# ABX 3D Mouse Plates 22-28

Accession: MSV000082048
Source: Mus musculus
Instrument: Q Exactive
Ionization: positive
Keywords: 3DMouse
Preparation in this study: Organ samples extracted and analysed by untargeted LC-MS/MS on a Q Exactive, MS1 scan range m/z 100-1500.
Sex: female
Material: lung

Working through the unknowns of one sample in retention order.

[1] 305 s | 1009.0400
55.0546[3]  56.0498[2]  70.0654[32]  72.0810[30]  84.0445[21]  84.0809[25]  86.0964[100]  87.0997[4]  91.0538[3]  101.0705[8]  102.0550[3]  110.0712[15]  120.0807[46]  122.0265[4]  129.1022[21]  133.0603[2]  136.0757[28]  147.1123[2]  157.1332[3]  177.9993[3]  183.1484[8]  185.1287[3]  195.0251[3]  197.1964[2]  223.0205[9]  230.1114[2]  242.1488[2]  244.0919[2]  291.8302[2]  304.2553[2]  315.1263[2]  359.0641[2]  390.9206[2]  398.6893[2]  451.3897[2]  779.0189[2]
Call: By mass alone: 120.0807 C8H10N+, 86.0964 C5H12N+, 70.0654 C4H8N+. Possible markers: 120.0807 (phenylalanine immonium), 86.0964 (leucine or isoleucine immonium), 70.0654 (proline immonium). No formula scored well. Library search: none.

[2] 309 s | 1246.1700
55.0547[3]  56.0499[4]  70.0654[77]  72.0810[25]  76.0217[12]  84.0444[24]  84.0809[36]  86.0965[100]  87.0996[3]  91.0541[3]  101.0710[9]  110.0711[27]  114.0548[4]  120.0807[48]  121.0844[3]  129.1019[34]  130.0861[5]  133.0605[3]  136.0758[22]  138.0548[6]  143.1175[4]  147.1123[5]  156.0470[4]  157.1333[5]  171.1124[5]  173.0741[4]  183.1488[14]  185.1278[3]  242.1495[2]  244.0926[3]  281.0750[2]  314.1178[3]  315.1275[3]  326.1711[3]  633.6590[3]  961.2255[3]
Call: By mass alone: 120.0807 C8H10N+, 86.0965 C5H12N+, 70.0654 C4H8N+. Possible markers: 120.0807 (phenylalanine immonium), 86.0965 (leucine or isoleucine immonium), 70.0654 (proline immonium). No formula scored well. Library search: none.

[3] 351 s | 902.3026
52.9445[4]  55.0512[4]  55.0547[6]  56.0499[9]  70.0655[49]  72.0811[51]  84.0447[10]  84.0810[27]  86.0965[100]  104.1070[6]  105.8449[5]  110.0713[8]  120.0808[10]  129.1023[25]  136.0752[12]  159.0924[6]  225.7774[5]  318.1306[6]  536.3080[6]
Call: By mass alone: 86.0965 C5H12N+, 72.0811 C4H10N+, 70.0655 C4H8N+. Possible markers: 86.0965 (leucine or isoleucine immonium), 70.0655 (proline immonium). No formula scored well. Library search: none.

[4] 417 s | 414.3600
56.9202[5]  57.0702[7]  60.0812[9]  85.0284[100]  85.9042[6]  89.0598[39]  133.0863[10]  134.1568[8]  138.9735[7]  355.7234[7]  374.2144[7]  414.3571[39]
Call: By mass alone: 133.0863 C6H13O3+, 89.0598 C4H9O2+, 85.0284 C4H5O2+. Possible markers: 89.0598 (polyethylene glycol unit), 85.0284 (the acylcarnitine marker). No formula scored well. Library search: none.

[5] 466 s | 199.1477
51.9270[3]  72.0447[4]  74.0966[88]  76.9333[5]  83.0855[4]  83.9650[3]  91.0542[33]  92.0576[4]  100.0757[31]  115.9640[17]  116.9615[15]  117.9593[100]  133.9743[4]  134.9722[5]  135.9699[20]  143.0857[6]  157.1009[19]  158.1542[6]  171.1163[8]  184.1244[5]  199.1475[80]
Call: Mass differences fit C3H6 to 157.1009. Best ion formula, uncertain: C15H19+. May be an in-source fragment. Some main peaks are unassigned, so the spectrum may be mixed.

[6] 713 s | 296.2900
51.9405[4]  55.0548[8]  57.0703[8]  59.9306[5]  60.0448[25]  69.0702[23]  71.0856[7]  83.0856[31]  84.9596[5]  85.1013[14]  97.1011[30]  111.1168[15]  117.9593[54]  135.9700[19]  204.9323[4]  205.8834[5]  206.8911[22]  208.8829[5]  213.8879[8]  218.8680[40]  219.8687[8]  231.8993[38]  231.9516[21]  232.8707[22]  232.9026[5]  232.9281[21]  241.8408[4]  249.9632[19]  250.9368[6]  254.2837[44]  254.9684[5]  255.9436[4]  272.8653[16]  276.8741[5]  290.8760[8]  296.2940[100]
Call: By mass alone: 83.0856 C6H11+, 69.0702 C5H9+, 60.0448 C2H6NO+. No formula scored well. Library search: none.
